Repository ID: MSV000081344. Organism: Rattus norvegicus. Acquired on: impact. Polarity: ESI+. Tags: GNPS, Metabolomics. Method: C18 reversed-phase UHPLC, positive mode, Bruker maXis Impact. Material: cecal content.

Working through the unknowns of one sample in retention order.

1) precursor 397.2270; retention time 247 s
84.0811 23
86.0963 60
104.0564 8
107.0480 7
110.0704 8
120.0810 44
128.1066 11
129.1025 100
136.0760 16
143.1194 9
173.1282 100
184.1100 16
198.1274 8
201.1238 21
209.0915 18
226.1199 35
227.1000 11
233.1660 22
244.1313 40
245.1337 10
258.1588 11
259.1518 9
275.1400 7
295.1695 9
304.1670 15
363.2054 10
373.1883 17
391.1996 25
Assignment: Small ions: 143.1194 C7H15N2O+, 86.0963 C5H12N+, 84.0811 C5H10N+.

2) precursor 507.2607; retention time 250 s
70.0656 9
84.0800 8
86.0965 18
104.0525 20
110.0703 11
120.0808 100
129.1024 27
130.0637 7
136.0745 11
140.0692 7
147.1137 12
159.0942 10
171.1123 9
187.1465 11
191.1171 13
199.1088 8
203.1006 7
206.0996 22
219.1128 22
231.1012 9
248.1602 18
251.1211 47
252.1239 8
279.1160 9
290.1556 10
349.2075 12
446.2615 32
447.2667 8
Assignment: Small ions: 86.0965 C5H12N+, 84.0800 C5H10N+, 70.0656 C4H8N+.

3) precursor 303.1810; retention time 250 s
91.0556 9 C7H7+
93.0703 10 C7H9+
105.0690 6 C8H9+
109.0955 5
115.0748 13 C6H11O2+
119.0853 39 C9H11+
120.0849 6
121.0994 16 C9H13+
136.0743 6
143.0834 6
145.1019 9 C11H13+
159.1166 100 C12H15+
160.1201 21
161.1343 23 C12H17+
163.1108 9 C11H15O+
175.1496 6 C13H19+
180.1024 31
185.1323 8 C14H17+
203.1426 24 C14H19O+
204.1441 7
221.1555 12 C14H21O2+ (loss of CH6O4)
231.1389 9 C15H19O2+ (loss of H8O4)
Assignment: Ion formula probably C15H27O6+. Confidence 0.75.

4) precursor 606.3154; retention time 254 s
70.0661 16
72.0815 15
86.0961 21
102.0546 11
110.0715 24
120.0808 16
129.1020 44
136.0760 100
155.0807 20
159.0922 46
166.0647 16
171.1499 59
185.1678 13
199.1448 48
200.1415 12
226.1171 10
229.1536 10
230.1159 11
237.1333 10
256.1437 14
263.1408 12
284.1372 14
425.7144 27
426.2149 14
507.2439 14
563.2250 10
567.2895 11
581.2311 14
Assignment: Small ions: 102.0546 C4H8NO2+, 86.0961 C5H12N+, 72.0815 C4H10N+, 70.0661 C4H8N+.

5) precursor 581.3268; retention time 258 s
72.0795 13 C4H10N+
86.0965 49 C5H12N+
110.0724 10
120.0818 18 C8H10N+
129.1020 25 C6H13N2O+
136.0761 45 C8H10NO+
158.0922 8 C6H12N3O2+
159.0901 18 C10H11N2+
173.1302 9 C8H17N2O2+
175.1204 19
185.1655 100 C10H21N2O+
186.1700 11
201.1259 8
213.1609 92 C11H21N2O2+
214.1638 14
229.1548 9 C11H21N2O3+
230.1189 9 C14H16NO2+
235.1447 21 C13H19N2O2+
256.1469 12 C15H18N3O+
263.1393 13 C14H19N2O3+
270.1258 9
284.1410 17
286.1476 12
303.1767 8
312.2283 15
344.1858 28 C20H26NO4+
344.6825 11
404.2272 11
Assignment: Ion formula probably C27H45N6O8+. This ion alone may not settle the call. Confidence 0.60.

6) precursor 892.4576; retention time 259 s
125.0712 5 C6H9N2O+
129.1030 6 C6H13N2O+
136.0772 12 C8H10NO+
199.1416 8
215.1417 8 C15H19O+
243.1351 5
248.1252 18
256.1462 12
261.1268 7
284.1405 26
285.1458 7
362.2090 10
385.1890 22
419.2032 5
434.2068 7
459.2572 7
513.2467 8
514.2504 5
531.2571 100
532.2593 29
533.2672 8
535.2394 6
617.3494 5
618.3421 5
694.3219 24
695.3144 12
747.3931 9
892.4571 38 C44H62N9O11+ (precursor)
Assignment: [M+H]+ of C44H61N9O11; probably CC(C)C(N)C(=O)NC(C(=O)NC(Cc1ccc(O)cc1)C(=O)N1CCCC1C(=O)NC(Cc1c[nH]c2ccccc12)C(=O)NC(C(=O)NC(CCC(N)=O)C(=O)O)C(C)O)C(C)C or a near isomer. Class: Polypeptides. Confidence 0.75.
Ranked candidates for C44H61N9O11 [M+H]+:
- 0.75 CC(C)C(N)C(=O)NC(C(=O)NC(Cc1ccc(O)cc1)C(=O)N1CCCC1C(=O)NC(Cc1c[nH]c2ccccc12)C(=O)NC(C(=O)NC(CCC(N)=O)C(=O)O)C(C)O)C(C)C
- 0.25 something else

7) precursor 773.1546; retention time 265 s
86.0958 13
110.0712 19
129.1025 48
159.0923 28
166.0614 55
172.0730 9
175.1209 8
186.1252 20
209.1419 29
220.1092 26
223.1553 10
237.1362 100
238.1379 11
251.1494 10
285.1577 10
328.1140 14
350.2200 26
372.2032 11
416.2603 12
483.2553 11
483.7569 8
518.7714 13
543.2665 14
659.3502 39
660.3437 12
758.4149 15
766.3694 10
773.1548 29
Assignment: Small ions: 86.0958 C5H12N+.

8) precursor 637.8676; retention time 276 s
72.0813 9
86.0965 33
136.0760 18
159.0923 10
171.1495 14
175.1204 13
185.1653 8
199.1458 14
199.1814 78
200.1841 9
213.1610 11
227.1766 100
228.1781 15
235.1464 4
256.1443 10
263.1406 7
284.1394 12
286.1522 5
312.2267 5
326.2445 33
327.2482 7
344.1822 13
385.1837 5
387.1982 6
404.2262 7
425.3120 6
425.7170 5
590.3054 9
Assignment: Small ions: 86.0965 C5H12N+, 72.0813 C4H10N+.

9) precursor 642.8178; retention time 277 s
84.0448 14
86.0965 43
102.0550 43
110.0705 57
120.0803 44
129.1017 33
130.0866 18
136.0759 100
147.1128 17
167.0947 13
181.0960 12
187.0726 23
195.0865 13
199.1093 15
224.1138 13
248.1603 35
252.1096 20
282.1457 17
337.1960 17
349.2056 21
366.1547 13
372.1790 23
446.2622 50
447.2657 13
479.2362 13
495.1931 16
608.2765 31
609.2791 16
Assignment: Small ions: 102.0550 C4H8NO2+, 86.0965 C5H12N+.

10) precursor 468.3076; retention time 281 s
110.0717 38 C5H8N3+
120.0775 9 C3H10N3O2+
135.1166 5 C10H15+
147.1154 5 C11H15+
156.0778 100 C6H10N3O2+
157.0800 11
159.1130 6 C7H15N2O2+
173.1308 5 C13H17+
179.1200 5
187.1091 6 C8H15N2O3+
201.1243 5 C9H17N2O3+
211.1524 5
301.1542 5
343.1680 6
344.1743 14
345.1839 32
346.1842 8
407.1902 5
422.2959 6
448.3473 17
449.3452 10
466.2927 9
468.3057 23 C24H42N3O6+ (precursor)
Assignment: Ion C24H42N3O6+, likely [M+H]+ of C24H41N3O6; structure open. This scan alone may not settle the call. Confidence 0.72.
Ranked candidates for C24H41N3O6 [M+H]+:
- 0.14 CCCCCCCCC1OOC(CCCCCCCC(=O)NC(Cc2cnc[nH]2)C(=O)O)O1 (in silico)
- 0.86 something else

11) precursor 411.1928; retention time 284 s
117.0341 9 C8H5O+
120.0818 7 C8H10N+
145.0288 29 C9H5O2+
146.0310 6
147.0445 50 C9H7O2+ coumaroyl acylium
148.0458 6
149.0590 5 C9H9O2+
177.0546 100 C10H9O3+ feruloyl acylium
178.0569 5
218.1237 6
235.1447 8 C13H19N2O2+ (*NCCCCNC(=O)C=Cc1ccc(O)cc1)
265.1506 8
395.2406 5
408.2761 7
409.2297 4
Assignment: Likely COc1cc(C=CC(=O)NCCCCNC(=O)C=Cc2ccc(O)cc2)ccc1O (C23H26N2O5, [M+H]+). Class: Cinnamic acids and derivatives. Confidence 0.71.
Ranked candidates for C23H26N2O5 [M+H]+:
- 0.71 COc1cc(C=CC(=O)NCCCCNC(=O)C=Cc2ccc(O)cc2)ccc1O
- 0.04 Coumaroyl feruloylputrescine, COc1cc(C=CC(=O)N(CCCCN)C(=O)C=Cc2ccc(O)cc2)ccc1O
- 0.25 something else

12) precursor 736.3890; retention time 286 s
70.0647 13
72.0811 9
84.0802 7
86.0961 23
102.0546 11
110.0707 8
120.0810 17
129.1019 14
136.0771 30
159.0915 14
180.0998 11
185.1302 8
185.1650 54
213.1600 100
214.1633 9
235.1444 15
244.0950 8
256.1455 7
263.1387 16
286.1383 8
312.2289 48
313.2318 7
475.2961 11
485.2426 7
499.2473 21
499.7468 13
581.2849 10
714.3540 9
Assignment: Small ions: 102.0546 C4H8NO2+, 86.0961 C5H12N+, 84.0802 C5H10N+, 72.0811 C4H10N+, 70.0647 C4H8N+.

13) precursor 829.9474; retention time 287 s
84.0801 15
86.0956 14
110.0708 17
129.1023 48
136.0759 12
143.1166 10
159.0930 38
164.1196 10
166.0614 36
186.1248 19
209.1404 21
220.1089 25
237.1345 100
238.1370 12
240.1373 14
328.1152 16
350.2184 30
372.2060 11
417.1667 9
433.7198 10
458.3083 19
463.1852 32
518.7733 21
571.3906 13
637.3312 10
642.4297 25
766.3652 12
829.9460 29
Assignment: Small ions: 86.0956 C5H12N+, 84.0801 C5H10N+.

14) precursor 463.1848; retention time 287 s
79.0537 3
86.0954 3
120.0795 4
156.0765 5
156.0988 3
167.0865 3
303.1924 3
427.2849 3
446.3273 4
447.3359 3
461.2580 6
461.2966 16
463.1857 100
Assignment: The ion is C24H28N2NaO6+. This ion alone may not settle the call.

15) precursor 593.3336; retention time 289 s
343.1659 67
344.1732 100 C22H22N3O+
345.1769 22
468.2498 26
469.2559 21 C28H37O6+
470.2620 6
593.3340 45 C33H45N4O6+ (precursor)
Assignment: Ion C33H45N4O6+, likely [M+H]+ of C33H44N4O6; structure open. Class: Tetrapyrroles and derivatives. Confidence 0.88.
Ranked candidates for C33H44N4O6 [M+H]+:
- 0.12 CCC1=C(C)C(=O)NC1CC1=NC(=Cc2[nH]c(CC3NC(=O)C(CC)C3C)c(C)c2CCC(=O)O)C(CCC(=O)O)=C1C (in silico)
- 0.04 CCC=C(C)C(Cc1[nH]c(C=C2N=C(CC3NC(=O)C(C)=C3CC)C(C)=C2CCC(=O)O)c(CCC(=O)O)c1C)NC=O
- 0.84 something else

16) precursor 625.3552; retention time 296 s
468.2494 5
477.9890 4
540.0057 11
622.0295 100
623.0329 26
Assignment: Ion formula probably C34H49N4O7+. This scan alone may not settle the call. Some main peaks are unassigned, so the spectrum may be mixed.

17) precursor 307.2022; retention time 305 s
83.0859 4 C6H11+
122.0965 73 C8H12N+
123.1002 7
126.0922 7 C7H12NO+
164.1079 12 C10H14NO+
180.1021 9 C10H14NO2+
182.1180 100 C10H16NO2+
183.1215 9
247.1813 19 C15H23N2O+ (loss of C2H4O2)
Assignment: Ion formula probably C17H27N2O3+. Confidence 0.51.

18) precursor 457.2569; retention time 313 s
119.0867 3 C9H11+
145.1059 2
147.1171 3 C11H15+
153.0962 2
157.0612 4 C9H10NaO+
157.1067 2
159.1190 8
173.1348 3
201.1262 2
223.1478 2
228.0443 6
232.1236 2
235.1287 3 C12H20NaO3+
245.1503 4 C14H22NaO2+
250.1295 2
256.0403 4
293.1411 2 C16H21O5+
439.2464 38 C25H36NaO5+ (loss of H2O)
440.2500 14
441.2588 5
454.3237 3
455.2320 3
455.2762 3
457.2559 100 C25H38NaO6+ (precursor)
Assignment: Ion C25H38NaO6+, likely [M+Na]+ of C25H38O6; structure open. This scan alone may not settle the call. Confidence 0.83.

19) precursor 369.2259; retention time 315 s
105.0726 4
107.0854 6 C8H11+
109.1010 4 C8H13+
119.0851 4 C9H11+
133.1018 6 C10H13+
135.1157 4
145.1021 10 C11H13+
147.1172 7 C11H15+
157.1026 8 C12H13+
159.1175 9 C12H15+
161.1340 4 C12H17+
163.1129 6 C11H15O+
169.0998 4
183.1158 5
185.1331 6 C14H17+
197.1334 4 C15H17+
199.1491 5 C15H19+
211.1496 4 C16H19+
225.1705 4
250.1338 4
283.1493 6 C13H24NaO5+ (loss of C5H10O)
301.1591 11 C13H26NaO6+ (loss of C5H8)
351.2334 4
353.1904 5 C17H30NaO6+ (loss of CH4)
353.2484 7
354.2474 4
355.2655 4
369.2261 100 C18H34NaO6+ (precursor)
Assignment: Ion C18H34NaO6+, likely [M+Na]+ of C18H34O6; structure open. This ion alone may not settle the call. Confidence 0.82.
